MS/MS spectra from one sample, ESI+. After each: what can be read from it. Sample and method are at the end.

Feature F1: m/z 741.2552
> 33 %: [287.091 [C16H15O5+] / 449.142 [C22H25O10+]]
8–33 %: [129.055 [C6H9O3+] / 195.027 [C9H7O5+] / 219.027 [C11H7O5+] / 239.094 / 263.054 [C13H11O6+] / 288.094 / 299.088 / 305.059 / 329.095 [C25H13O+] / 353.104 / 391.116 / 397.129 / 415.138 [C22H23O8+] / 433.149 [C22H25O9+] / 434.143 / 450.154]
Call: Tentative composition C34H45O18+. Elutes at 3.6 min.

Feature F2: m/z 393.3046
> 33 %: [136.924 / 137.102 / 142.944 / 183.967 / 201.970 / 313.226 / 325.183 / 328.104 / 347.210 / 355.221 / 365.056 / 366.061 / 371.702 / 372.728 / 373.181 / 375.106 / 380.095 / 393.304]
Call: Tentative composition C21H42N2NaO3+. Another ion of the same compound would help confirm this. Some main peaks are unassigned, so the spectrum may be mixed. Elutes at 5.3 min.

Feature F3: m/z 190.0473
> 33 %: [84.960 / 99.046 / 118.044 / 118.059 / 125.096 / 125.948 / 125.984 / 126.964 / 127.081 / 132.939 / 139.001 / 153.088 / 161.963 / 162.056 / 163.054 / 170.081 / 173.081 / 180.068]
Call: Tentative composition C10H8NO3+. This scan alone may not settle the call. Some main peaks are unassigned, so the spectrum may be mixed. Elutes at 1.8 min.

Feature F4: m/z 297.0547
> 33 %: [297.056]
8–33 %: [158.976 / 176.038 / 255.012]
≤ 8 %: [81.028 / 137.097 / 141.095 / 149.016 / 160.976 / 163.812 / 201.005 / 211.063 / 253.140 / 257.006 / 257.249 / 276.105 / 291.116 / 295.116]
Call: Tentatively imazalil, C=CCOC(Cn1ccnc1)c1ccc(Cl)cc1Cl (C14H14Cl2N2O, [M+H]+). Elutes at 4.0 min.

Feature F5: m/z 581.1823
> 33 %: [249.110 [C14H17O4+] / 273.076 [C15H13O5+]]
8–33 %: [85.026 / 129.056 [C6H9O3+] / 163.035 / 177.023 / 219.068 / 251.075 [C9H15O8+] / 274.081 / 281.134 [C22H17+] / 351.141 / 353.195 [C19H29O6+] / 401.160 [C22H25O7+ (loss of C5H8O7)] / 417.143 [C18H25O11+ (loss of C9H8O3)] / 419.131 [C21H23O9+ (loss of C6H10O5)] / 429.153 [C23H25O8+ (loss of C4H8O6)] / 435.124 [C21H23O10+ (loss of C6H10O4)] / 579.186]
Call: Tentative composition C27H33O14+. Elutes at 2.7 min.

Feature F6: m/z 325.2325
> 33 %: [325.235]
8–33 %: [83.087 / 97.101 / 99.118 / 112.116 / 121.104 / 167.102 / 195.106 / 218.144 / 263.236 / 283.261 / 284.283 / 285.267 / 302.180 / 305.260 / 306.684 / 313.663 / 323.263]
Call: Tentative composition C17H34NaO4+. Another ion of the same compound would help confirm this. Elutes at 6.6 min.

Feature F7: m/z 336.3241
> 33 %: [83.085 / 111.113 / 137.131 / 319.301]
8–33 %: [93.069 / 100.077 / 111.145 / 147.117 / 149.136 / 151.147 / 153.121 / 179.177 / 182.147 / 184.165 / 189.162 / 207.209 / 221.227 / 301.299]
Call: Tentative composition C22H42NO+. The call may need more than this one scan. Elutes at 8.3 min.

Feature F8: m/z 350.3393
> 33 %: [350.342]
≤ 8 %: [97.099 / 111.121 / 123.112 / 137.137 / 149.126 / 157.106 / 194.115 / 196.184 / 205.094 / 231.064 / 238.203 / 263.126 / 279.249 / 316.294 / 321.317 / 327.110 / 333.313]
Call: Tentative composition C23H44NO+. Another ion of the same compound would help confirm this. Elutes at 6.5 min.

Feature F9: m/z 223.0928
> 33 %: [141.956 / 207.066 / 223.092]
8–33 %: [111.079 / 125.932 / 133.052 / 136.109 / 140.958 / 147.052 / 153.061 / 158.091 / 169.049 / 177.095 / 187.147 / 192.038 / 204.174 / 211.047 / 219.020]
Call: Tentative composition C10H16NaO4+. Another ion of the same compound would help confirm this. Some main peaks are unassigned, so the spectrum may be mixed. Elutes at 2.3 min.

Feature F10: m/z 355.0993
> 33 %: [163.037 [C9H7O3+ (loss of C7H12O6)]]
8–33 %: [164.041]
≤ 8 %: [95.091 / 111.048 / 117.039 / 157.104 / 158.121 / 163.080 / 193.082 / 199.063 / 238.108 / 249.103 / 305.081 / 309.031 / 317.091 / 331.099 / 339.147 / 347.132]
Call: Tentative composition C16H19O9+. Elutes at 2.3 min.

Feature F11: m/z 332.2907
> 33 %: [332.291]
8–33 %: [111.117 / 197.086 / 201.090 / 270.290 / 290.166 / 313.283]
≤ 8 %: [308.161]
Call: Tentative composition C20H39NNaO+. Another ion of the same compound would help confirm this. Elutes at 8.1 min.

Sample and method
Source: Homo sapiens
Instrument: maXis
Study design: Molecular traces left on hands and phones were sampled from volunteers, repeated 4 months after a first collection. The study asks how stable personal skin and lifestyle chemistry is on hands and phones over time.
Time: 4 months after first collection (Time2)
Material: hand skin swab
Extract: ethanol-water (1:1)
Method: maXis Impact, ESI positive
Data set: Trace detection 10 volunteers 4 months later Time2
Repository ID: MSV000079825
